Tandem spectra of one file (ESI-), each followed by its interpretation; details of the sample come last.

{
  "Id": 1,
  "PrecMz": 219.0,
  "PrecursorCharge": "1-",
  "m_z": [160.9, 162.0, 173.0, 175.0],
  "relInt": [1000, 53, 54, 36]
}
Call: Best ion formula, uncertain: C8H5Cl2O3-. This spectrum alone may not be enough to confirm it. It comes off at 35 s. Energy setting: 35.

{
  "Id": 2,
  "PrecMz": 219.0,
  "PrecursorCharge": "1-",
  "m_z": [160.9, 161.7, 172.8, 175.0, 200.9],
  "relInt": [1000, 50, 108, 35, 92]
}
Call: Best ion formula, uncertain: C8H5Cl2O3-. This spectrum alone may not be enough to confirm it. It comes off at 55 s. Energy setting: 35.

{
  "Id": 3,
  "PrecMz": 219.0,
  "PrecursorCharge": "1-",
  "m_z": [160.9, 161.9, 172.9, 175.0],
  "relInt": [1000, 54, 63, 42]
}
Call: Best ion formula, uncertain: C8H5Cl2O3-. This spectrum alone may not be enough to confirm it. It comes off at 32 s. Energy setting: 35.
